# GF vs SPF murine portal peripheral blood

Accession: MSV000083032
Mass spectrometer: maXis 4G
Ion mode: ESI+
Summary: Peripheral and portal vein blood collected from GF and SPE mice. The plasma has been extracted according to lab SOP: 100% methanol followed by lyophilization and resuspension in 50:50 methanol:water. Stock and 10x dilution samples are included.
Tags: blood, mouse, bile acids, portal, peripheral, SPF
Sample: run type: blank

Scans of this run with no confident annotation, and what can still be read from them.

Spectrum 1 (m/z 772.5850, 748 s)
* 86.0976 -> 7 (C5H12N+)
* 95.0877 -> 2
* 124.9999 -> 4 (C2H6O4P+)
* 137.0629 -> 2
* 146.9833 -> 3
* 184.0748 -> 100 (C5H15NO4P+)
* 185.0768 -> 3
* 239.9971 -> 2
* 363.9764 -> 2
* 478.3307 -> 7 (C24H49NO6P+)
* 504.3527 -> 4
* 599.5028 -> 3
* 693.9967 -> 4
* 760.5805 -> 5
* 761.5638 -> 2
* 770.6075 -> 5
* 770.6934 -> 2
* 772.5891 -> 20 (C43H83NO8P+ precursor)
Best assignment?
Ion C43H83NO8P+, likely [M+H]+ of C43H82NO8P; structure open. This scan alone may not settle the call.

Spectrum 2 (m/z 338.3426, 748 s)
* 83.0871 -> 6
* 85.1033 -> 5
* 93.0707 -> 5 (C7H9+)
* 95.0870 -> 13 (C7H11+)
* 97.0660 -> 3 (C6H9O+)
* 97.1022 -> 9 (C7H13+)
* 111.0820 -> 3 (C7H11O+)
* 111.1171 -> 5 (C8H15+)
* 114.0936 -> 7
* 121.1020 -> 9 (C9H13+)
* 149.1346 -> 3
* 170.1568 -> 4
* 184.1715 -> 5 (C11H22NO+)
* 198.1901 -> 5
* 303.3072 -> 11 (C22H39+ (H2O + NH3 lost))
* 321.3170 -> 24 (C22H41O+ (NH3 lost))
* 322.3208 -> 7
* 338.3423 -> 100 (C22H44NO+ precursor)
What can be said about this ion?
A weak lead: FA 22:1 amide, C22H43NO, [M+H]+.

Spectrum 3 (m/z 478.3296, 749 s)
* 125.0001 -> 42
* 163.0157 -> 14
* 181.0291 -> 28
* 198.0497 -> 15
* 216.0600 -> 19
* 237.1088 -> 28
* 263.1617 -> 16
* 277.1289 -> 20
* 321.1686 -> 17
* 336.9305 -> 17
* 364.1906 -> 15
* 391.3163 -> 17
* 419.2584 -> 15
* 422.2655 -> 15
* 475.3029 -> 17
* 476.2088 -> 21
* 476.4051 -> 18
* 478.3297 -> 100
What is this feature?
Ion formula probably C24H49NO6P+.

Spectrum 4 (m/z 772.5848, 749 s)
* 85.1036 -> 3
* 86.0983 -> 4
* 125.0016 -> 3
* 135.0827 -> 2
* 146.9839 -> 7
* 163.0184 -> 3
* 184.0749 -> 100 (C5H15NO4P+)
* 185.0774 -> 7
* 478.3295 -> 8 (C24H49NO6P+)
* 479.3301 -> 3
* 504.3494 -> 6 (C26H51NO6P+)
* 629.5475 -> 2
* 693.9925 -> 2
* 736.0545 -> 2
* 760.5920 -> 9
* 761.5853 -> 3
* 770.6819 -> 3
* 772.5869 -> 15 (C43H83NO8P+ precursor)
Annotation?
Ion C43H83NO8P+, likely [M+H]+ of C43H82NO8P; structure open. This scan alone may not settle the call.

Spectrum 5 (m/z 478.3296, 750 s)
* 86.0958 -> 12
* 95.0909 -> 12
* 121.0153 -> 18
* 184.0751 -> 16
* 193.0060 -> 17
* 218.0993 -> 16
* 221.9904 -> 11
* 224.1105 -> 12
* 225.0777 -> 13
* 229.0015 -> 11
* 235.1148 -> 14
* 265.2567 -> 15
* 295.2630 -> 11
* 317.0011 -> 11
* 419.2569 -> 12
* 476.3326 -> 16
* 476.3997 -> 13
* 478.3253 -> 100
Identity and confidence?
Ion formula probably C24H49NO6P+.

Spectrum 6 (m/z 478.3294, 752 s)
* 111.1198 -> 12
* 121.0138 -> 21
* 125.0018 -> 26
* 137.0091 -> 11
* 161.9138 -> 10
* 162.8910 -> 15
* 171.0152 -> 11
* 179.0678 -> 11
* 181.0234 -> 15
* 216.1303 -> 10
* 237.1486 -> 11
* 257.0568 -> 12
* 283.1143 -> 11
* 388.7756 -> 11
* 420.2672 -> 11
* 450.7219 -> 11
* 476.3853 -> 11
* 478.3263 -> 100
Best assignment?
Ion formula probably C24H49NO6P+. This scan alone may not settle the call.

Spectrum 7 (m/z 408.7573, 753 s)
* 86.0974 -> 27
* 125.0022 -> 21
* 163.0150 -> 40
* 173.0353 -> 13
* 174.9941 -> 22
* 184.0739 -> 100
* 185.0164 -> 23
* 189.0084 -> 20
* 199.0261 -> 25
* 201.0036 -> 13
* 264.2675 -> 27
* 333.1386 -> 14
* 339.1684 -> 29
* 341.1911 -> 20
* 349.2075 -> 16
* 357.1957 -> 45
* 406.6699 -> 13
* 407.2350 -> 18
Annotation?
Unknown.

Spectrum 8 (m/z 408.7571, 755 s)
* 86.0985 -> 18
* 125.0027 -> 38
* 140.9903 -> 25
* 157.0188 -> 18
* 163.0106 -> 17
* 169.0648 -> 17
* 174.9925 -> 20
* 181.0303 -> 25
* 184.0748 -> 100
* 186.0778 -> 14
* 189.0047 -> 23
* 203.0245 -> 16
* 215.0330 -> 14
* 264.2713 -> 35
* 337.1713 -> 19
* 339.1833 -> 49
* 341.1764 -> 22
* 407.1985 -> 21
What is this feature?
No confident match or formula.

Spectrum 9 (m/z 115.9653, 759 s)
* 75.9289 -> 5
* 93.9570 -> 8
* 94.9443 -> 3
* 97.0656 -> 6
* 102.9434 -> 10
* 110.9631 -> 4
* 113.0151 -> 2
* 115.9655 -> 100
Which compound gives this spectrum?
Likely inorganic or metal-containing ion.

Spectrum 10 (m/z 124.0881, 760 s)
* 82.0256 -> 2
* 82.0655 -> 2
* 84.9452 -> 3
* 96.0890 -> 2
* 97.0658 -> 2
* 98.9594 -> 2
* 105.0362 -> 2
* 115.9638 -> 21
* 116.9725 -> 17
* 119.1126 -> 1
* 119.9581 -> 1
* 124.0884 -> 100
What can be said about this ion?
Unassigned.

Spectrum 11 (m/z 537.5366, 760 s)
* 253.0479 -> 11
* 253.1491 -> 5
* 254.0457 -> 4
* 274.8042 -> 4
* 281.2933 -> 11
* 282.2806 -> 100 (C18H36NO+)
* 283.2830 -> 26
* 299.3063 -> 26 (C18H39N2O+)
* 365.1705 -> 10
* 366.1672 -> 4
* 421.2302 -> 7
* 477.2924 -> 13
* 478.2958 -> 5
* 489.8029 -> 6
* 499.2782 -> 7
* 500.2725 -> 5
* 535.2840 -> 7
* 537.5367 -> 50 (C34H69N2O2+ precursor)
What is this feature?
Ion C34H69N2O2+, likely [M+H]+ of C34H68N2O2; structure open.
Possible structures for C34H68N2O2 [M+H]+ (probability): N-[2-(hexadecanoylamino)ethyl]hexadecanamide, CCCCCCCCCCCCCCCC(=O)NCCNC(=O)CCCCCCCCCCCCCCC: 29%; 2-hexyl-N-[2-(2-hexyldecanoylamino)ethyl]decanamide, CCCCCCCCC(CCCCCC)C(=O)NCCNC(=O)C(CCCCCC)CCCCCCCC: 5%; none of these: 66%

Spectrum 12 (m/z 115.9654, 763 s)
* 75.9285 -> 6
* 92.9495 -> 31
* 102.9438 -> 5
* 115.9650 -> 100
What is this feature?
Likely inorganic or metal-containing ion. This scan alone may not settle the call.

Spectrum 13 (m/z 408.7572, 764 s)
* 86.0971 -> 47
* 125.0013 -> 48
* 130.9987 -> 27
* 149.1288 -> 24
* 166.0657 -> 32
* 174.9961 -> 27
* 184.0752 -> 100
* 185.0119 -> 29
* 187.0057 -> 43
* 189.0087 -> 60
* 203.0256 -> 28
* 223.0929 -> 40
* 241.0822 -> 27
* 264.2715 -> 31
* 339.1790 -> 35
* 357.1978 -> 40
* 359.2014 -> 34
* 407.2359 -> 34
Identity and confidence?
No annotation.

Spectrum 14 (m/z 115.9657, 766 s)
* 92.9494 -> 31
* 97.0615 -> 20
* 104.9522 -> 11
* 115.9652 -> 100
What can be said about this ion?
Likely inorganic or metal-containing ion. This scan alone may not settle the call.

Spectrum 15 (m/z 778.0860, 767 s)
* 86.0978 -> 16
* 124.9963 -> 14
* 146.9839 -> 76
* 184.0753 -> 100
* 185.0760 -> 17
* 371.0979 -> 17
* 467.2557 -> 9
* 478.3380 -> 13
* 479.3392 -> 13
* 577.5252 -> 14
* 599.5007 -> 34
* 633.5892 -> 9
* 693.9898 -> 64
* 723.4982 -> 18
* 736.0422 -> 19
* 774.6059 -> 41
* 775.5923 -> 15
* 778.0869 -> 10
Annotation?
Neutral losses: C3H6 to 736.0422.

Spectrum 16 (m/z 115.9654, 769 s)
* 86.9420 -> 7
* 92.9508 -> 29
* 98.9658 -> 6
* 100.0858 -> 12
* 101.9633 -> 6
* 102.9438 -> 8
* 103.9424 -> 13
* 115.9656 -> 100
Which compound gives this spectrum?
Likely inorganic or metal-containing ion.

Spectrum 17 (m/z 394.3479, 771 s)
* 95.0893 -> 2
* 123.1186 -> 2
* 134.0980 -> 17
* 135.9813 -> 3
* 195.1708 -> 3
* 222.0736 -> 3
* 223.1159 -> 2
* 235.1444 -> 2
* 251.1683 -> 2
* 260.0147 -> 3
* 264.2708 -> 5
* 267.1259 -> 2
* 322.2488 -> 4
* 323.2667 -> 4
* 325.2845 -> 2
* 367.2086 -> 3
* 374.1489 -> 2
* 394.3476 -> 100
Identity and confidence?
[M+H]+ of C28H43N; a weak lead is DODPA, CC(C)(C)CC(C)(C)c1ccc(Nc2ccc(C(C)(C)CC(C)(C)C)cc2)cc1 or something close to it.

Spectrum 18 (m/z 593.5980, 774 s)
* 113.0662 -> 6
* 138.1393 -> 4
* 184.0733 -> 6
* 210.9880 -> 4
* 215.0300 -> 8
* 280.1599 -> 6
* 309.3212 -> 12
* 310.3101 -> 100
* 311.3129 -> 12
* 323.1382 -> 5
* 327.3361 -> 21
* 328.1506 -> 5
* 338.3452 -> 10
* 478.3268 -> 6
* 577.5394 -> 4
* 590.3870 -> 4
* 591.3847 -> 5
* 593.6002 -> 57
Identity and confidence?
Ion formula probably C38H77N2O2+.

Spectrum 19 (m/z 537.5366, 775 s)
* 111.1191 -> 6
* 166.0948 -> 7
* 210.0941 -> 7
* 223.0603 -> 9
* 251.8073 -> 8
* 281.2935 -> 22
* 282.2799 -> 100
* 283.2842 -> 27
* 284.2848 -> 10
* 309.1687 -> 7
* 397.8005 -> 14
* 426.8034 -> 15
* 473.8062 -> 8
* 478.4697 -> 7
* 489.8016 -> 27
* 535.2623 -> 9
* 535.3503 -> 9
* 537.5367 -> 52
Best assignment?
Ion formula probably C34H69N2O2+.

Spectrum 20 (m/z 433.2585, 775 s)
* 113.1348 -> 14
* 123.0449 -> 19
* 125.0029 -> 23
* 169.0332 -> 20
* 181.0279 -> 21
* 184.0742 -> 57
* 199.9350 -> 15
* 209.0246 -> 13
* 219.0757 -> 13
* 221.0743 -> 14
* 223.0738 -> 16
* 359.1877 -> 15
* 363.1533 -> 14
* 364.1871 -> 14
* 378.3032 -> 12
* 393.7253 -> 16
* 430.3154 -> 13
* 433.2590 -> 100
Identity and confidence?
Not annotated.

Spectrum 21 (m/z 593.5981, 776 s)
* 152.0019 -> 4
* 173.1357 -> 4
* 176.1367 -> 4
* 184.0758 -> 13
* 198.9972 -> 4
* 213.0076 -> 7
* 215.0225 -> 6
* 309.3233 -> 13
* 310.3120 -> 100 (C20H40NO+)
* 311.3134 -> 26
* 327.3417 -> 13
* 328.3465 -> 8
* 329.1725 -> 4
* 528.6475 -> 5
* 590.2936 -> 4
* 591.3055 -> 4
* 591.3830 -> 7
* 593.6014 -> 31 (C38H77N2O2+ precursor)
Annotation?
[M+H]+ of C38H76N2O2; probably CCCCCCCCCCCCCCCCCC(=O)NCCNC(=O)CCCCCCCCCCCCCCCCC or a near isomer. Likely class: Fatty Acyls.
Possible structures for C38H76N2O2 [M+H]+ (probability): CCCCCCCCCCCCCCCCCC(=O)NCCNC(=O)CCCCCCCCCCCCCCCCC: 71%; none of these: 29%

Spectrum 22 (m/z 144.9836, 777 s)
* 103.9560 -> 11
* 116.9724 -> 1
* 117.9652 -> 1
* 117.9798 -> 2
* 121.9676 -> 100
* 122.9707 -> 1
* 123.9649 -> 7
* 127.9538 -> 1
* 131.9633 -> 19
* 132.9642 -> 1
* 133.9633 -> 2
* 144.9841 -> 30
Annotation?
Ion formula probably C5H2N2NaS+. This spectrum alone may not be enough to confirm it. Some main peaks are unassigned, so the spectrum may be mixed.

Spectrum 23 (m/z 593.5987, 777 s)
* 118.0859 -> 4
* 164.9983 -> 3
* 171.0803 -> 3
* 181.0887 -> 4
* 183.0930 -> 3
* 184.0764 -> 7
* 215.0191 -> 4
* 223.0736 -> 3
* 283.2825 -> 4
* 295.1596 -> 3
* 309.3259 -> 19
* 310.2530 -> 4
* 310.3128 -> 100 (C20H40NO+)
* 311.3140 -> 31
* 327.3392 -> 15 (C20H43N2O+)
* 533.3610 -> 5
* 591.3759 -> 4
* 593.5969 -> 43 (C38H77N2O2+ precursor)
Annotation?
Ion C38H77N2O2+, likely [M+H]+ of C38H76N2O2; structure open. This scan alone may not settle the call.
Possible structures for C38H76N2O2 [M+H]+ (probability): CCCCCCCCCCCCCCCCCC(=O)NCCNC(=O)CCCCCCCCCCCCCCCCC: 30%; CC(C)CCCCCCCCCCCCCCC(=O)NCCNC(=O)CCCCCCCCCCCCCCC(C)C: 6%; none of these: 64%

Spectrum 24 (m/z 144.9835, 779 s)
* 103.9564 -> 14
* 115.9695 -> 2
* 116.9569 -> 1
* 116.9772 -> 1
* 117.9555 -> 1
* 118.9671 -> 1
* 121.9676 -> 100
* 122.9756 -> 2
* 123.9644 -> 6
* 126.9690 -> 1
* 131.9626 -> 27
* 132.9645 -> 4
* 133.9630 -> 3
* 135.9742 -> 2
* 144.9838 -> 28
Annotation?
Ion formula probably C5H2N2NaS+. This spectrum alone may not be enough to confirm it. Some main peaks are unassigned, so the spectrum may be mixed.

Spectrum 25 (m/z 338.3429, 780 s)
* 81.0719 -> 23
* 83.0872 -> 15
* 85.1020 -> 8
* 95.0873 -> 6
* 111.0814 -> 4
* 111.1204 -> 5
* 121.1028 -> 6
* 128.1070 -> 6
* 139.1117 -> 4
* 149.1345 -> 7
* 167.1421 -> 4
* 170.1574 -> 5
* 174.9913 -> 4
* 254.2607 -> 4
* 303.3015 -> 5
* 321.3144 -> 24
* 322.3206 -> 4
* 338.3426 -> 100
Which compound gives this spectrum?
Composition C22H44NO+; not identified further.
